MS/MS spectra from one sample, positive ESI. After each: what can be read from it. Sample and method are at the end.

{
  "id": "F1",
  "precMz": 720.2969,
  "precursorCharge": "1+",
  "peaks": {"121.0279": 1.61,"149.0229": [100.00, "C8H5O3+"],"167.0335": 3.01,"171.0796": 2.38,"181.0640": 1.14,"184.0727": 2.19,"199.0748": [30.18, "C13H11O2+"],"217.0853": [30.96, "C13H13O3+"],"235.0959": [42.97, "C13H15O4+"],"285.1493": 1.31,"297.0382": [6.40, "C16H9O6+"],"303.1581": [4.64, "C18H23O4+"],"365.1005": 1.24,"367.1147": 1.24,"383.1111": [47.09, "C21H19O7+"],"385.1279": 1.97,"401.1218": [36.55, "C21H21O8+"],"433.1630": 2.88,"469.1837": [7.53, "C26H29O8+"],"617.1996": [11.00, "C34H33O11+"],"703.2726": [15.52, "C39H43O12+"]}
}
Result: Ion formula probably C39H46NO12+. Confidence 0.69. RT = 1165 s

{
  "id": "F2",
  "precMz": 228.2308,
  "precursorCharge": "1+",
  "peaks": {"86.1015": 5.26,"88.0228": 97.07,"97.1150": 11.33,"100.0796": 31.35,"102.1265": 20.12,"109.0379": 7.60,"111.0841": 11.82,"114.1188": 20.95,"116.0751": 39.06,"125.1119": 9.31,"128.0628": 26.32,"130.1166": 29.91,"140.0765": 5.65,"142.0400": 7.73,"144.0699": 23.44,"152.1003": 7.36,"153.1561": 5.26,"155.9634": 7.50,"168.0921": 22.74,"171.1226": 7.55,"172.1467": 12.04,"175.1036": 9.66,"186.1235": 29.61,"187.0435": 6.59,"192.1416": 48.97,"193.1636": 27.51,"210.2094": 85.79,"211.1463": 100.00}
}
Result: Ion formula probably C14H30NO+. Some main peaks are unassigned, so the spectrum may be mixed. RT = 1169 s

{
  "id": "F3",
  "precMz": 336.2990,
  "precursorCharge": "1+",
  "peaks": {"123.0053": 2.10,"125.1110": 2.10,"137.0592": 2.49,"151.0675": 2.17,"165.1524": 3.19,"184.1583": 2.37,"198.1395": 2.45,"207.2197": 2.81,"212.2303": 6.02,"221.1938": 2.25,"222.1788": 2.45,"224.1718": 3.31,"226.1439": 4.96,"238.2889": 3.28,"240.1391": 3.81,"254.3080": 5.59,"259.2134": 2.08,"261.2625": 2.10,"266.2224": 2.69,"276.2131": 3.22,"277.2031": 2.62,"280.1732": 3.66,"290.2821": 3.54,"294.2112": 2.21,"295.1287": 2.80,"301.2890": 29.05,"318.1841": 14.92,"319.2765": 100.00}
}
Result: Ion formula probably C20H38N3O+. A better scan would help confirm this. RT = 1176 s

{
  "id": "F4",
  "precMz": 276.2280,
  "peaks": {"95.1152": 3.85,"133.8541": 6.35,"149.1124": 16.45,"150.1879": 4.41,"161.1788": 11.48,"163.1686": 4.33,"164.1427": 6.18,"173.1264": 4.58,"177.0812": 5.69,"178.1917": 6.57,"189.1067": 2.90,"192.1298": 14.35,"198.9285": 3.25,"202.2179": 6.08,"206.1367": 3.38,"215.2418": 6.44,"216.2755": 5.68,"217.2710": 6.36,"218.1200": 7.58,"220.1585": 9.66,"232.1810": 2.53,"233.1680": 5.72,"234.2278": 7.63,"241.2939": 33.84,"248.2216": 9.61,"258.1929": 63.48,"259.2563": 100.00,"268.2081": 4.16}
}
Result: Composition C16H31NNaO+; not identified further. Another ion of the same compound would help confirm this. RT = 1178 s

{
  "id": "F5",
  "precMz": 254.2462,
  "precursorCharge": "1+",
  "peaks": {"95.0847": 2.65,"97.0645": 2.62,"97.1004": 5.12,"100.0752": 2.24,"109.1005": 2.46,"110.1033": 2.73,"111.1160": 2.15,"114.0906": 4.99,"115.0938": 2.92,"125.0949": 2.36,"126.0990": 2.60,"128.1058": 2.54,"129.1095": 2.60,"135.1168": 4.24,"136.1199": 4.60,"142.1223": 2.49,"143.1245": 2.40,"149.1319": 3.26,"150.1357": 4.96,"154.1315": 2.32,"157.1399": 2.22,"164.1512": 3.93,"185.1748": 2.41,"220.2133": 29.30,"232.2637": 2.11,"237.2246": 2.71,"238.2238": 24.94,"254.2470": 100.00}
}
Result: Composition C16H32NO+; not identified further. A better scan would help confirm this. RT = 1178 s

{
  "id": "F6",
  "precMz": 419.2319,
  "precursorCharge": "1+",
  "peaks": {"109.1009": 1.86,"111.0787": 1.80,"123.0799": [7.59, "C8H11O+"],"128.9532": 16.58,"157.8982": 1.61,"201.0361": 1.66,"216.1320": 1.49,"251.0461": [35.50, "C12H12O4P+"],"273.8931": 1.63,"280.8849": 1.50,"307.1083": [100.00, "C16H20O4P+"],"342.7294": 1.63,"360.8368": 7.57,"363.1706": [94.09, "C20H28O4P+"],"387.2563": 7.02,"401.3004": 1.88,"417.5142": 1.60}
}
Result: Likely formula C24H35O4P ([M+H]+, ion C24H36O4P+). Likely class: Organic phosphoric acids and derivatives. Confidence 0.87. RT = 1180 s.
Possible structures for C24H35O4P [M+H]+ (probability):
CC(C)(C)c1ccc(OP(=O)(O)Oc2ccccc2C(C)(C)C)c(C(C)(C)C)c1, p=8%
CCCCOP(=O)(Oc1ccc(C(C)(C)C)cc1)Oc1ccc(C(C)(C)C)cc1 (in silico), p=3%
CC(C)(C)c1cc(C(C)(C)C)c(OP(=O)(O)Oc2ccccc2)c(C(C)(C)C)c1 (in silico), p=3%
something else, p=86%

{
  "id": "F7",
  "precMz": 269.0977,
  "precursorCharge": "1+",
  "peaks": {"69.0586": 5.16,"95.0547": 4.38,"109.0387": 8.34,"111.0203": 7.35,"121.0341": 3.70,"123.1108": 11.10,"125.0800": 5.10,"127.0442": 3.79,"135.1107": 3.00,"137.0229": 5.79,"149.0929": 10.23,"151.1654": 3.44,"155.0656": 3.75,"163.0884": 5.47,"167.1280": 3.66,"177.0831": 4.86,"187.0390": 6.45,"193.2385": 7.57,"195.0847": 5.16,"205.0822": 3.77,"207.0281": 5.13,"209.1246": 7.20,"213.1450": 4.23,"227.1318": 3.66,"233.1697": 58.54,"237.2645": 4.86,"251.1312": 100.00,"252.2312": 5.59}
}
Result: Ion formula probably C17H17OS+. A better scan would help confirm this. Some main peaks are unassigned, so the spectrum may be mixed. RT = 1182 s

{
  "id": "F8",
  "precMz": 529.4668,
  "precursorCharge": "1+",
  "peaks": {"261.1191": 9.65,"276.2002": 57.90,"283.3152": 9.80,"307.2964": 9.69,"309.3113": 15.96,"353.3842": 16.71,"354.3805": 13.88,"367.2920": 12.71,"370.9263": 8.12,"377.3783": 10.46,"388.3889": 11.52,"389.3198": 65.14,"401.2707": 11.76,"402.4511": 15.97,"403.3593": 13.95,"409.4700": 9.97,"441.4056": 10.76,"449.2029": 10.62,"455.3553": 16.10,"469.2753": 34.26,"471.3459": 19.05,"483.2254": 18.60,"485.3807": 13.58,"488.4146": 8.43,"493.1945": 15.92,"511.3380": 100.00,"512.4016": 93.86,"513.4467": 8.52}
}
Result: Ion formula probably C32H62N2NaO2+. Another ion of the same compound would help confirm this. Some main peaks are unassigned, so the spectrum may be mixed. RT = 1186 s

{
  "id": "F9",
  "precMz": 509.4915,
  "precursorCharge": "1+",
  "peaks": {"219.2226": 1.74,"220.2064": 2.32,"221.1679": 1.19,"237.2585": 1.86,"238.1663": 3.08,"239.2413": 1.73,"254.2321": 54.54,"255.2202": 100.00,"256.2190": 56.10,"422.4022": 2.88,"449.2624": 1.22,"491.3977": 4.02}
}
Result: Ion formula probably C32H63N2O2+. What was isolated is the M+2 isotope of that ion. RT = 1188 s

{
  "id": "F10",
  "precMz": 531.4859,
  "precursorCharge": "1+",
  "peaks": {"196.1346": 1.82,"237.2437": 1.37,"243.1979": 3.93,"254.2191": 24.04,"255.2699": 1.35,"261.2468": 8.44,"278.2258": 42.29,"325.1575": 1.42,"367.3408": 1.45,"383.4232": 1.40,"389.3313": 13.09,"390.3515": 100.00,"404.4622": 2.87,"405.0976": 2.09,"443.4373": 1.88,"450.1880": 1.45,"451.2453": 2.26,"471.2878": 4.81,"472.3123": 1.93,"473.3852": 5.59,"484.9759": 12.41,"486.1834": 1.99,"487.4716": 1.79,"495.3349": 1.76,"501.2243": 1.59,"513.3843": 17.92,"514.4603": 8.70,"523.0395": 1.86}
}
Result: Ion formula probably C34H63N2O2+. A better scan would help confirm this. RT = 1190 s

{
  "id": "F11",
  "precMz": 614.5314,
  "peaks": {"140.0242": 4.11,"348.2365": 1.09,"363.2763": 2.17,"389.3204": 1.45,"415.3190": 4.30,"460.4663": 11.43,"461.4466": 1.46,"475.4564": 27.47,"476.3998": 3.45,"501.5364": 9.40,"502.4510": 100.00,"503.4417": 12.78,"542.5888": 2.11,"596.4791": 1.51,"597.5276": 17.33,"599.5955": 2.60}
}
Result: Reads as inorganic or metal-containing ion. A better scan would help confirm this. Confidence 0.78. RT = 1192 s

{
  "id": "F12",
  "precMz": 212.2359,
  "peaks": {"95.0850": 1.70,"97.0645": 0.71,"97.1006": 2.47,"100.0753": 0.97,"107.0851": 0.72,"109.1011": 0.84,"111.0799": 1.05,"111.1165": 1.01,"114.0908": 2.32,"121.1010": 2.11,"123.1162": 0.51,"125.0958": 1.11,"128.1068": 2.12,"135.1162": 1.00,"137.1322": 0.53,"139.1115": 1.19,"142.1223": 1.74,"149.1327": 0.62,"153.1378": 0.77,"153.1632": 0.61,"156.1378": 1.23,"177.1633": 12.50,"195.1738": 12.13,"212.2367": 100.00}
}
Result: By mass alone: 111.1165 C8H15+, 97.1006 C7H13+. No formula scored well. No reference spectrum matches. RT = 1194 s

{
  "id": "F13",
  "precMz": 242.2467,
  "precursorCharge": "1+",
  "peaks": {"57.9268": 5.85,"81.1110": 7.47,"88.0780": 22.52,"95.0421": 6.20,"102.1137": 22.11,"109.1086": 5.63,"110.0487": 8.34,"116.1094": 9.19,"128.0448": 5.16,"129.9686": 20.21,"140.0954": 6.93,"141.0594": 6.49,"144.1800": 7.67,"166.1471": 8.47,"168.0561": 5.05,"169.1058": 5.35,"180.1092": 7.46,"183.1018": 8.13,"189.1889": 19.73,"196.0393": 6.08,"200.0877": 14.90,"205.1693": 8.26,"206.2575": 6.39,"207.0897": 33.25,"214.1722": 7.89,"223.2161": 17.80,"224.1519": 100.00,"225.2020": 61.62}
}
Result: Ion formula probably C15H32NO+. A better scan would help confirm this. Some main peaks are unassigned, so the spectrum may be mixed. RT = 1202 s

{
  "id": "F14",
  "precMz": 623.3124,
  "peaks": {"183.9308": 2.07,"264.9964": 2.95,"283.0413": 10.46,"292.2837": 3.69,"296.3663": 1.22,"341.3709": 2.15,"370.0937": 6.92,"381.2096": [4.11, "C17H33O9+"],"382.4617": 1.02,"443.2875": [100.00, "C22H45NaO5P+"],"444.2953": 11.70,"461.2882": 2.66,"477.2008": 1.73,"485.4015": 1.65,"537.8997": 1.60,"539.1355": 1.26,"542.4534": 1.00,"563.4156": 2.51,"564.5073": 2.92,"565.4746": 1.43,"567.4434": 2.81,"581.3180": 1.47,"605.3645": 17.61,"606.3971": 5.45,"615.0790": 1.36}
}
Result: A weak lead: LPI 18:0, C27H53O12P, [M+Na]+. A better scan would help confirm this. Confidence 0.69. RT = 1206 s

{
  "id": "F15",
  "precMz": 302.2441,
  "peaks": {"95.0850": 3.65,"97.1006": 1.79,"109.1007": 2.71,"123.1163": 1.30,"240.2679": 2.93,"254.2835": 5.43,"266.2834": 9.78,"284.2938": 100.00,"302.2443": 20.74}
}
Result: Composition C18H33NNaO+; not identified further. Another ion of the same compound would help confirm this. Some main peaks are unassigned, so the spectrum may be mixed. RT = 1213 s

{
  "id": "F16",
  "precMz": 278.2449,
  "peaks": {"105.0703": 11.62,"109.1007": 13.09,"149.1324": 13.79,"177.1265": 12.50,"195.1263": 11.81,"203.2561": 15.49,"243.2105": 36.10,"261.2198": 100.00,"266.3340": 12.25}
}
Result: Neutral losses: NH3 to 261.2198. Tentative formulas, best first: C18H32NO+ 0.70. If right, neutral C18H31NO, [M+H]+. Assuming C18H32NO+: fragment formulas: 261.2198 C18H29O+, 243.2105 C18H27+, 177.1265 C12H17O+, 149.1324 C11H17+, 109.1007 C8H13+, 105.0703 C8H9+. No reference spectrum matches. RT = 1215 s

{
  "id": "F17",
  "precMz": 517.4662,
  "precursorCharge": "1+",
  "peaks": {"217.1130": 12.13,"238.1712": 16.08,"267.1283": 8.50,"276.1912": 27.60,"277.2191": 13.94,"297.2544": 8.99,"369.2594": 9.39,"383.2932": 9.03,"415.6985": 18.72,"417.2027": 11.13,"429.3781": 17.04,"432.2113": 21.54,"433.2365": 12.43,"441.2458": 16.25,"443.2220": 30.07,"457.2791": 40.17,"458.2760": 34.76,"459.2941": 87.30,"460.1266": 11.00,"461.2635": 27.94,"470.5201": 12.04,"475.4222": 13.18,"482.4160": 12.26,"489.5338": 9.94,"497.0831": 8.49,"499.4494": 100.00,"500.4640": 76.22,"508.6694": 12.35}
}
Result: Ion formula probably C31H62N2NaO2+. Another ion of the same compound would help confirm this. RT = 1219 s

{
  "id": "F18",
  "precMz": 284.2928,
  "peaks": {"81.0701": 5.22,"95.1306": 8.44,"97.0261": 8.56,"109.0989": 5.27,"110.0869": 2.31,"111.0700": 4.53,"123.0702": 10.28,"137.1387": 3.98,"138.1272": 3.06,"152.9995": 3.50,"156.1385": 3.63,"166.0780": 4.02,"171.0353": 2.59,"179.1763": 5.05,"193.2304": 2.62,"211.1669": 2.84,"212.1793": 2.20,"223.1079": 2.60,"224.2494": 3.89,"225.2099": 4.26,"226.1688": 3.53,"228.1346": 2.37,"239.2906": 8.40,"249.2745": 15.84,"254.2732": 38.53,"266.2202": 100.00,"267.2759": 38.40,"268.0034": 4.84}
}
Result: Ion formula probably C18H38NO+. Some main peaks are unassigned, so the spectrum may be mixed. RT = 1221 s

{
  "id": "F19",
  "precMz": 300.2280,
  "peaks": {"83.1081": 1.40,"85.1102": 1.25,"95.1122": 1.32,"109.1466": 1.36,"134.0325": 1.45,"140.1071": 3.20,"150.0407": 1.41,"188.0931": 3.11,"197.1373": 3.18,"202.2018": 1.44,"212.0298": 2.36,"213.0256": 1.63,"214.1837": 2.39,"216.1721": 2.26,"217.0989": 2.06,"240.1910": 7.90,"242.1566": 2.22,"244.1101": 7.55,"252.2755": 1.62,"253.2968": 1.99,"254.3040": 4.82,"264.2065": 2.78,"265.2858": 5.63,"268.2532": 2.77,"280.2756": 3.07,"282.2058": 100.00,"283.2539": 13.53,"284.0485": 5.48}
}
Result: Composition C18H31NNaO+; not identified further. Another ion of the same compound would help confirm this. Some main peaks are unassigned, so the spectrum may be mixed. RT = 1228 s

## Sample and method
Organism: Homo sapiens
Acquired on: LTQ Orbitrap Velos
Method: lipidomics, positive mode
Time: 24 hours
Treatment: mock infection
Material: Calu-3 2B4 cells
Data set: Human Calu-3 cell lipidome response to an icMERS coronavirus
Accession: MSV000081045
